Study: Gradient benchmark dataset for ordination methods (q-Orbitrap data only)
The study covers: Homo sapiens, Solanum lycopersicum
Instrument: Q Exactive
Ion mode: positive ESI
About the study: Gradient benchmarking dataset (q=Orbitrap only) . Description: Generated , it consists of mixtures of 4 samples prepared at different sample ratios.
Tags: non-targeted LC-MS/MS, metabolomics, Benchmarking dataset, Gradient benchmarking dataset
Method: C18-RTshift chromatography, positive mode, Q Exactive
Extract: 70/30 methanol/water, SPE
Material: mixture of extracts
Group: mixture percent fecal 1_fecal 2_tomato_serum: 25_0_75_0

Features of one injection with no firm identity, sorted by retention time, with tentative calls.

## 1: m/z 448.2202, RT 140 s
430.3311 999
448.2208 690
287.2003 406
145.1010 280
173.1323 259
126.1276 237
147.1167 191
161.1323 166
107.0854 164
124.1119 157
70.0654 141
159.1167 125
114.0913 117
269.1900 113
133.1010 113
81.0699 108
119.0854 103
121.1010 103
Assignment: Fragments with one fitting formula: 173.1323 C13H17+, 161.1323 C12H17+, 159.1167 C12H15+, 145.1010 C11H13+, 126.1276 C8H16N+, 124.1119 C8H14N+, 119.0854 C9H11+, 114.0913 C6H12NO+, 107.0854 C8H11+, 81.0699 C6H9+, 70.0654 C4H8N+.

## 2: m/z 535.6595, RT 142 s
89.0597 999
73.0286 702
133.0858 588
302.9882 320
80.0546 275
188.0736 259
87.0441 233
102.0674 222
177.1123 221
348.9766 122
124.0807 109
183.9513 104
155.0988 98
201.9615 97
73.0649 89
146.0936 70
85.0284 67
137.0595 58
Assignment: Fragments with one fitting formula: 89.0597 C4H9O2+, 87.0441 C4H7O2+, 85.0284 C4H5O2+, 73.0649 C4H9O+, 73.0286 C3H5O2+.

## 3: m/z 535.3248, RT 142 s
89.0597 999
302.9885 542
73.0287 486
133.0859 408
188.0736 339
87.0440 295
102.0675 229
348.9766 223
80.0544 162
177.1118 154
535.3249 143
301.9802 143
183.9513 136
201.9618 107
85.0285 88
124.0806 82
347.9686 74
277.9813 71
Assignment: Fragments with one fitting formula: 89.0597 C4H9O2+, 87.0440 C4H7O2+, 85.0285 C4H5O2+, 73.0287 C3H5O2+.

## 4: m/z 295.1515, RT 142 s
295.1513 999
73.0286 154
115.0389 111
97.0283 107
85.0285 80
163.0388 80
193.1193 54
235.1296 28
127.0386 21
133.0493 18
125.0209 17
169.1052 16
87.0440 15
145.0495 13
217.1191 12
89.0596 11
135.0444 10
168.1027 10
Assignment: Formula candidates: C14H24NaO5+ (82% of fragment height). Neutral losses: C2H4O2 to 235.1296. Fragments with one fitting formula: 145.0495 C6H9O4+, 133.0493 C5H9O4+, 127.0386 C6H7O3+, 115.0389 C5H7O3+, 97.0283 C5H5O2+, 89.0596 C4H9O2+, 87.0440 C4H7O2+, 85.0285 C4H5O2+, 73.0286 C3H5O2+.

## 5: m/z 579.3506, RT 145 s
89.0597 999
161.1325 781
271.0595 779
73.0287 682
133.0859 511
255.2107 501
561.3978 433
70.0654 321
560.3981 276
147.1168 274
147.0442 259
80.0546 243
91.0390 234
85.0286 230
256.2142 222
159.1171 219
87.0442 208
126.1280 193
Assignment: Fragments with one fitting formula: 161.1325 C12H17+, 159.1171 C12H15+, 126.1280 C8H16N+, 91.0390 C3H7O3+, 89.0597 C4H9O2+, 87.0442 C4H7O2+, 85.0286 C4H5O2+, 73.0287 C3H5O2+, 70.0654 C4H8N+.

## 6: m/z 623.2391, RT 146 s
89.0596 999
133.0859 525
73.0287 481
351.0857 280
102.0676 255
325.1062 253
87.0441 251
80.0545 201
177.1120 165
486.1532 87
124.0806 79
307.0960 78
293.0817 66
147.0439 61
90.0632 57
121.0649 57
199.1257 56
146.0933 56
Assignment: Likely formula C36H34N2O8 ([M+H]+, ion C36H35N2O8+). A better scan would help confirm this.
Peak formulas, by exact mass: m/z 73.0287 C3H5O2+ | m/z 87.0441 C4H7O2+ | m/z 121.0649 C8H9O+ | m/z 147.0439 C9H7O2+ | m/z 307.0960 C19H15O4+ | m/z 325.1062 C19H17O5+ | m/z 351.0857 C20H15O6+ | m/z 486.1532 C28H24NO7+

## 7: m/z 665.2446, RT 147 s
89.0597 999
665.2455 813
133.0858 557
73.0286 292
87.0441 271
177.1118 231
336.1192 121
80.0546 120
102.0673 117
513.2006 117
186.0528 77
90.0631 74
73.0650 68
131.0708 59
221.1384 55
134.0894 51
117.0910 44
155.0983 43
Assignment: Likely formula C36H38N2O9 ([M+Na]+, ion C36H38N2NaO9+). Another ion of the same compound would help confirm this.
Peak formulas, by exact mass: m/z 73.0286 C3H5O2+ | m/z 73.0650 C4H9O+ | m/z 87.0441 C4H7O2+ | m/z 117.0910 C6H13O2+ | m/z 131.0708 C6H11O3+ | m/z 186.0528 C9H9NNaO2+ | m/z 336.1192 C18H19NNaO4+ | m/z 665.2455 C36H38N2NaO9+ (precursor)

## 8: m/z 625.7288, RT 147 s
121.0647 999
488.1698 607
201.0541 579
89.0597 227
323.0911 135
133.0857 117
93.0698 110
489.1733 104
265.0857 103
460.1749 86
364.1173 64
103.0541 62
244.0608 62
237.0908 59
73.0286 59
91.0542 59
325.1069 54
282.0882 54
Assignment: Fragments with one fitting formula: 121.0647 C8H9O+, 103.0541 C8H7+, 93.0698 C7H9+, 91.0542 C7H7+, 89.0597 C4H9O2+, 73.0286 C3H5O2+.

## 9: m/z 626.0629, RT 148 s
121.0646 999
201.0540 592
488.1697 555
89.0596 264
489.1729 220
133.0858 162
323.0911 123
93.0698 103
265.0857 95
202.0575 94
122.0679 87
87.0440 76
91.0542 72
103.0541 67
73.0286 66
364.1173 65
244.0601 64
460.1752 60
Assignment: Fragments with one fitting formula: 121.0646 C8H9O+, 103.0541 C8H7+, 93.0698 C7H9+, 91.0542 C7H7+, 89.0596 C4H9O2+, 87.0440 C4H7O2+, 73.0286 C3H5O2+.

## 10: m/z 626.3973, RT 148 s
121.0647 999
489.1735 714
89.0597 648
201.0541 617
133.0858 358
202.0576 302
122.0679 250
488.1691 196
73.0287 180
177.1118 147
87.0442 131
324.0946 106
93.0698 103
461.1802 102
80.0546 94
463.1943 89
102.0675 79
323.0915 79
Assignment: Fragments with one fitting formula: 121.0647 C8H9O+, 93.0698 C7H9+, 89.0597 C4H9O2+, 87.0442 C4H7O2+, 73.0287 C3H5O2+.

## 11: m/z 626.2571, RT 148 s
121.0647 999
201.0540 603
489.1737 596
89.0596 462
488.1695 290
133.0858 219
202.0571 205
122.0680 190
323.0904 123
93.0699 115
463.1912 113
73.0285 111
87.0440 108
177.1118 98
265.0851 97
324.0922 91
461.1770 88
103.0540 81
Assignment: Fragments with one fitting formula: 121.0647 C8H9O+, 103.0540 C8H7+, 93.0699 C7H9+, 89.0596 C4H9O2+, 87.0440 C4H7O2+, 73.0285 C3H5O2+.

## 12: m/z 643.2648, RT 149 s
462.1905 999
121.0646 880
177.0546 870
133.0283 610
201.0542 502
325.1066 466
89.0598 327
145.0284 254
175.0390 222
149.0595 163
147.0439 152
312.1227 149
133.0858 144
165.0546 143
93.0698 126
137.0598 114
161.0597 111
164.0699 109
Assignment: [M+H]+ of C36H38N2O9; a weak lead is Cannabisin E, COc1cc(C(O)C(Oc2ccc(C=CC(=O)NCCc3ccc(O)cc3)cc2OC)C(=O)NCCc2ccc(O)cc2)ccc1O or something close to it.
Peak formulas, by exact mass: m/z 93.0698 C7H9+ | m/z 121.0646 C8H9O+ | m/z 133.0283 C8H5O2+ | m/z 137.0598 C8H9O2+ | m/z 145.0284 C9H5O2+ | m/z 147.0439 C9H7O2+ | m/z 149.0595 C9H9O2+ | m/z 161.0597 C10H9O2+ | m/z 164.0699 C9H10NO2+ | m/z 165.0546 C9H9O3+ | m/z 175.0390 C10H7O3+ | m/z 177.0546 C10H9O3+ | m/z 201.0542 C12H9O3+ | m/z 312.1227 C18H18NO4+ | m/z 325.1066 C19H17O5+ | m/z 462.1905 C27H28NO6+
Structure candidates for C36H38N2O9 [M+H]+, most likely first: Cannabisin E, COc1cc(C(O)C(Oc2ccc(C=CC(=O)NCCc3ccc(O)cc3)cc2OC)C(=O)NCCc2ccc(O)cc2)ccc1O (35%) | COc1cc(C=CC(=O)NCCc2ccc(O)cc2)cc(OC(C(=O)NCCc2ccc(O)cc2)C(O)c2ccc(O)c(OC)c2)c1 (11%) | something else (54%)

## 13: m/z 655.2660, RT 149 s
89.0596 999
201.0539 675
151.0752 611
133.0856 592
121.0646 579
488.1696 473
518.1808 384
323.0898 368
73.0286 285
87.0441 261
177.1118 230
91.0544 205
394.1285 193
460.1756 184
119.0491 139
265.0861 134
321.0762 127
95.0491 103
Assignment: Fragments with one fitting formula: 151.0752 C9H11O2+, 121.0646 C8H9O+, 95.0491 C6H7O+, 91.0544 C7H7+, 89.0596 C4H9O2+, 87.0441 C4H7O2+, 73.0286 C3H5O2+.

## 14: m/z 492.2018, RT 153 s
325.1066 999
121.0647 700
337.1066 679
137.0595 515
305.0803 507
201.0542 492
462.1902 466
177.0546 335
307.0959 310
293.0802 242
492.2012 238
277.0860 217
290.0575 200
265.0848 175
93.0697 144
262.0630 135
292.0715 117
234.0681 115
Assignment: [M+H]+ of C28H29NO7; a weak lead is COc1cc(C2Oc3c(OC)cc(C=CC(=O)NCCc4ccc(O)cc4)cc3C2CO)ccc1O or something close to it.
Peak formulas, by exact mass: m/z 93.0697 C7H9+ | m/z 121.0647 C8H9O+ | m/z 137.0595 C8H9O2+ | m/z 177.0546 C10H9O3+ | m/z 201.0542 C12H9O3+ | m/z 234.0681 C16H10O2+• | m/z 262.0630 C17H10O3+• | m/z 265.0848 C17H13O3+ | m/z 277.0860 C18H13O3+ | m/z 290.0575 C18H10O4+• | m/z 293.0802 C18H13O4+ | m/z 305.0803 C19H13O4+ | m/z 307.0959 C19H15O4+ | m/z 325.1066 C19H17O5+ | m/z 337.1066 C20H17O5+ | m/z 462.1902 C27H28NO6+ | m/z 492.2012 C28H30NO7+ (precursor)
Structure candidates for C28H29NO7 [M+H]+, most likely first: COc1cc(C2Oc3c(OC)cc(C=CC(=O)NCCc4ccc(O)cc4)cc3C2CO)ccc1O (33%) | something else (67%)

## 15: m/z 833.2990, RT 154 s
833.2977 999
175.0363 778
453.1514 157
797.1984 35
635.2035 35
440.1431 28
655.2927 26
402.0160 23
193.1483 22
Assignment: Likely formula C42H50O16 ([M+Na]+, ion C42H50NaO16+).
Peak formulas, by exact mass: m/z 175.0363 C8H8NaO3+ | m/z 453.1514 C23H26NaO8+ | m/z 833.2977 C42H50NaO16+ (precursor)
Structure candidates for C42H50O16 [M+Na]+, most likely first: COc1cc(C(O)C(CO)Oc2c(OC)cc(C3OCC4C(c5cc(OC)c(OC(CO)C(O)c6ccc(O)c(OC)c6)c(OC)c5)OCC34)cc2OC)ccc1O (22%) | COc1cc(C(O)C(CO)Oc2ccc(C(O)C(CO)Oc3c(OC)cc(C4OCC5C(c6cc(OC)c(O)c(OC)c6)OCC45)cc3OC)cc2OC)ccc1O (6%) | COc1cc(C(O)C(CO)Oc2c(OC)cc(C(O)C(CO)Oc3c(OC)cc(C4Oc5c(OC)cc(C=CCO)cc5C4CO)cc3OC)cc2OC)ccc1O (5%) | COc1cc(C(O)C(CO)Oc2c(OC)cc(C3OCC4C(c5cc(OC)c(OC(CO)C(O)c6cccc(O)c6OC)c(OC)c5)OCC34)cc2OC)ccc1O (4%) | something else (63%)
